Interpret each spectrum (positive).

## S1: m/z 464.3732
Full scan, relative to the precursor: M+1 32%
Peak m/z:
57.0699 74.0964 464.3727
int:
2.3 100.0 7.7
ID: Tentative composition C28H50NO4+. Retention 10.1 min. CE 21.
Peaks:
- 464.3727: precursor
- 74.0964: C4H12N+

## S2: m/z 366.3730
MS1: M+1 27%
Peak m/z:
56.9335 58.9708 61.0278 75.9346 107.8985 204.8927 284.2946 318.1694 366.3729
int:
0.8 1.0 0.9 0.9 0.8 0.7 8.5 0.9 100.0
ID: Tentative composition C24H48NO+. Retention 10.1 min. CE 21.
Ranked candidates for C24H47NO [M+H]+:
- N-cyclohexyloctadecanamide, CCCCCCCCCCCCCCCCCC(=O)NC1CCCCC1, p=13%
- other, p=87%
Peaks:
- 366.3729: precursor
- 284.2946: C18H38NO+ (loss of C6H10)

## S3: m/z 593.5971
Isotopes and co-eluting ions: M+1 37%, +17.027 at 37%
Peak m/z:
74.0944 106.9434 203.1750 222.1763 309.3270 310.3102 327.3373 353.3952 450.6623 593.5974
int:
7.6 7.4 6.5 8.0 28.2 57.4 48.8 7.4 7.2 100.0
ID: [M+H]+ of C38H76N2O2; a weak lead is CCCCCCCCCCCCCCCCCC(=O)NCCNC(=O)CCCCCCCCCCCCCCCCC or something close to it. Likely class: Fatty Acyls. Retention 10.1 min. CE 21.
Ranked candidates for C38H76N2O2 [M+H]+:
- CCCCCCCCCCCCCCCCCC(=O)NCCNC(=O)CCCCCCCCCCCCCCCCC, p=39%
- other, p=61%
Peaks:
- 593.5974: precursor
- 327.3373: C20H43N2O+
- 310.3102: C20H40NO+
- 309.3270: C20H41N2+
- 203.1750: C10H23N2O2+

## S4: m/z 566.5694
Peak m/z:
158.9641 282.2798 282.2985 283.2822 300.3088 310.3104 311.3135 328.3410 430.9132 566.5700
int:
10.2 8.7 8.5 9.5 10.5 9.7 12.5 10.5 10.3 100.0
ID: Ion formula C36H73N2O2+; adduct and structure open. The selected precursor is its M+1 isotope peak. Retention 10.1 min. CE 21.

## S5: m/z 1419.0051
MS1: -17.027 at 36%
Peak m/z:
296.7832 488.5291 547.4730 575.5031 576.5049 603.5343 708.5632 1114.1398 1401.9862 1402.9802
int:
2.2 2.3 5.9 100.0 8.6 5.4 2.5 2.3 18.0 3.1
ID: Tentative composition C77H146NO17P2+. Much of the strong signal is not assigned to this ion. Retention 10.2 min. CE 21.

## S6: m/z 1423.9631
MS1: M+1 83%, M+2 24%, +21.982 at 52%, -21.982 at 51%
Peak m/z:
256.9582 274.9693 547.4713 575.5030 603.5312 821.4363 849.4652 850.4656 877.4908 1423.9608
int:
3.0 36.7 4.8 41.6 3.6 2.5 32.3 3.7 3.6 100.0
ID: Tentative composition C77H142NaO17P2+. Retention 10.2 min. CE 21.

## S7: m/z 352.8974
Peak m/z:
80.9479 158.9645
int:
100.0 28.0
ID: Probably not a sample metabolite as such: salt cluster ion, C4O4ClF6Na4+. Retention 10.2 min. CE 21.

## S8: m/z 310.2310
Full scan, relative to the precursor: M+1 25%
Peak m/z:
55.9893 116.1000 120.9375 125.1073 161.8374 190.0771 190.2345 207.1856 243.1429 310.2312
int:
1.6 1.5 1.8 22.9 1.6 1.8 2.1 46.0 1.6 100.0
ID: Tentative composition C17H32N3S+. A better scan would help confirm this. Retention 10.2 min. CE 21.
Ranked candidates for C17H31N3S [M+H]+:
- N,N'-dicyclohexylthiomorpholine-4-carboximidamide, C1CCC(N=C(NC2CCCCC2)N2CCSCC2)CC1, p=10%
- other, p=90%
Peaks:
- 310.2312: precursor
- 207.1856: C13H23N2+ (loss of C4H9NS)
- 125.1073: C7H13N2+ (loss of C10H19NS)

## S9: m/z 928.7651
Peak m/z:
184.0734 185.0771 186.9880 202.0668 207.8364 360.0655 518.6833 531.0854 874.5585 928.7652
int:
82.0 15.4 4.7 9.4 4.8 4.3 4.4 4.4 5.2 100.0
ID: A weak lead: PC 46:2, C54H104NO8P, [M+H]+. The selected precursor is its M+2 isotope peak. Retention 10.2 min. CE 21.

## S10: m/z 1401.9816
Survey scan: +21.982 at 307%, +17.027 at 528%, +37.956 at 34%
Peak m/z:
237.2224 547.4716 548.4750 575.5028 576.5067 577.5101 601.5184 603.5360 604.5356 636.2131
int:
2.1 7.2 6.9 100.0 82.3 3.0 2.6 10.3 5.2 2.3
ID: Tentative composition C77H143O17P2+. Another ion of the same compound would help confirm this. Much of the strong signal is not assigned to this ion. Retention 10.2 min. CE 21.

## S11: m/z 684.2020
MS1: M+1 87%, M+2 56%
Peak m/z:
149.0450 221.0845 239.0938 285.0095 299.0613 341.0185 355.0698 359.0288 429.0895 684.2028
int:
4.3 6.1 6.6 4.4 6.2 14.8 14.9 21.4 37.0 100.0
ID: Reads as siloxane background ion. Retention 10.2 min. CE 21.

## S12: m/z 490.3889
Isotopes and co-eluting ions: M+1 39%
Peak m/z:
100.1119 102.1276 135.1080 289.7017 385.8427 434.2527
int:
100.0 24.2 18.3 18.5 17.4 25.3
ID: Tentative composition C30H52NO4+. A better scan would help confirm this. Retention 10.2 min. CE 21.
Peaks:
- 102.1276: C6H16N+
- 100.1119: C6H14N+

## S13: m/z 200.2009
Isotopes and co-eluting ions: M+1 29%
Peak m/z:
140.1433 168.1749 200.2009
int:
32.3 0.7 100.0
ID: Ion C12H26NO+, likely [M+H]+ of C12H25NO; structure open. Retention 10.3 min. CE 21.
Peaks:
- 200.2009: precursor
- 140.1433: C9H18N+ (loss of C3H8O)

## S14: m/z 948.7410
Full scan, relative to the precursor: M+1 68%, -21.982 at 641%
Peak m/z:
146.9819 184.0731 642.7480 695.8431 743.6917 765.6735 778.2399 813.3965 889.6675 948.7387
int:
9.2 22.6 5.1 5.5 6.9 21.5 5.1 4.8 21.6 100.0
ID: Tentative composition C54H104NNaO8P+. Another ion of the same compound would help confirm this. Retention 10.3 min. CE 21.
Peaks:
- 948.7387: precursor
- 889.6675: C51H95NaO8P+ (loss of C3H9N)
- 743.6917: C49H91O4+
- 146.9819: C2H5NaO4P+

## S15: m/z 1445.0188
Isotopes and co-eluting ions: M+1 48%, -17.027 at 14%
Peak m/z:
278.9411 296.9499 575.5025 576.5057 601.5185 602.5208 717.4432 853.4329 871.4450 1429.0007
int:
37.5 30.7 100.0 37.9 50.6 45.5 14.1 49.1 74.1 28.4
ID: Ion formula C79H148NO17P2+; adduct and structure open. A better scan would help confirm this. Much of the strong signal is not assigned to this ion. Retention 10.3 min. CE 21.

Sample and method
Species: Homo sapiens; human cytomegalovirus
Acquired on: Thermo Orbitrap Exploris 240
Sample: strain: primary human foreskin fibroblasts (HFF); material: cultured primary fibroblast cells; dose: 100 ug/mL; method: positive mode, reversed phase C18; time: 72 hours post infection; treatment: HCMV infection with phosphonoacetic acid
Title: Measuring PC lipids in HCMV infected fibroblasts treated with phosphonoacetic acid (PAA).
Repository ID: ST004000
